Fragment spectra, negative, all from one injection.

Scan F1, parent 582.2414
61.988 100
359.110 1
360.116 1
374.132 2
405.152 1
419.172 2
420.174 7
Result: No formula scored well. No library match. Energy setting: 27.5.

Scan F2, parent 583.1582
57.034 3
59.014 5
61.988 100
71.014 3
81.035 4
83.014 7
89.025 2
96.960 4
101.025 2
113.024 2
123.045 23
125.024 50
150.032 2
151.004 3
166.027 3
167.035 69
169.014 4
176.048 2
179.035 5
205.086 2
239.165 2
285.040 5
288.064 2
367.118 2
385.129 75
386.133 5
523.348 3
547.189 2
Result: Small ions: 125.024 C6H5O3-, 123.045 C7H7O2-, 83.014 C4H3O2-. Formula candidates: C28H27N2O12- 0.15. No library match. Energy setting: 27.5.

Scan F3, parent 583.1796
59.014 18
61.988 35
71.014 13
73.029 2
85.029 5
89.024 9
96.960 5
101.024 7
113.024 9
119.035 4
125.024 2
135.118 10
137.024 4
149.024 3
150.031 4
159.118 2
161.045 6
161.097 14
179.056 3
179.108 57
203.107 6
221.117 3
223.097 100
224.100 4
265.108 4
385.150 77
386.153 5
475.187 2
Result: Small ions: 135.118 C10H15-, 113.024 C5H5O3-, 101.024 C4H5O3-, 89.024 C3H5O3-, 85.029 C4H5O2-, 71.014 C3H3O2-, 59.014 C2H3O2-. No formula scored well. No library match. Energy setting: 27.5.

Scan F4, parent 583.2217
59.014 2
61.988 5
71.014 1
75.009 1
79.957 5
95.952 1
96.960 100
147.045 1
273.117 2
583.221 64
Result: Best ion formula, uncertain: C28H39O11S-. Energy setting: 27.5.
Annotated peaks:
- m/z 96.960 HO4S-
- m/z 583.221 C28H39O11S- precursor
Structure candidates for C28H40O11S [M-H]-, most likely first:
- Withalongolide G, CC1=C(CO)C(=O)OC(C(C)C2CCC3C4CC5OC56C(O)C(OS(=O)(=O)O)CC(=O)C6(CO)C4CCC23C)C1 (14%)
- not listed (86%)

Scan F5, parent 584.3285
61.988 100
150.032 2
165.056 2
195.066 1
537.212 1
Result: Formula candidates: C26H50NO13- 0.70. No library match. Energy setting: 27.5.

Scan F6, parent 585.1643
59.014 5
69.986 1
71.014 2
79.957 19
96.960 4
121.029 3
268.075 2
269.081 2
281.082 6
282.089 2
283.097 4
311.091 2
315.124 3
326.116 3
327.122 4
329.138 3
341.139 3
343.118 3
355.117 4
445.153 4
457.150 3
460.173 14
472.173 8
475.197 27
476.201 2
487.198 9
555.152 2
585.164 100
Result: Small ions: 71.014 C3H3O2-, 59.014 C2H3O2-. No formula scored well. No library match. Energy setting: 27.5.

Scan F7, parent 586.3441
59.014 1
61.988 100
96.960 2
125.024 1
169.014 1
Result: Formula candidates: C26H52NO13- 0.79. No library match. Energy setting: 27.5.

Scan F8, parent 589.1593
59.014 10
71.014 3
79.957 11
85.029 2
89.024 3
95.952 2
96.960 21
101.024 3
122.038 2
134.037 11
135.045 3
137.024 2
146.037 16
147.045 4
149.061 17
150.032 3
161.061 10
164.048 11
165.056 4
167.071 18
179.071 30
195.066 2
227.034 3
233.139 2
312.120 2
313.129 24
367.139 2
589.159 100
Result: Best ion formula, uncertain: C25H33O14S-. Energy setting: 27.5.
Annotated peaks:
- m/z 59.014 C2H3O2-
- m/z 71.014 C3H3O2-
- m/z 85.029 C4H5O2-
- m/z 89.024 C3H5O3-
- m/z 96.960 HO4S-
- m/z 101.024 C4H5O3-
- m/z 134.037 C8H6O2-•
- m/z 135.045 C8H7O2-
- m/z 137.024 C7H5O3-
- m/z 146.037 C9H6O2-•
- m/z 147.045 C9H7O2-
- m/z 149.061 C9H9O2-
- m/z 150.032 C8H6O3-•
- m/z 161.061 C10H9O2-
- m/z 164.048 C9H8O3-•
- m/z 165.056 C9H9O3-
- m/z 167.071 C9H11O3-
- m/z 179.071 C10H11O3-
- m/z 195.066 C10H11O4-
- m/z 233.139 C11H21O5-
- m/z 313.129 C15H21O7-
- m/z 367.139 C22H23O3S-
- m/z 589.159 C25H33O14S- precursor

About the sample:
Study organism: Camellia sinensis
MS platform: Q Exactive
Title: Reference metabolome of Camellia sinensis, several tissues, redundant spectra removed
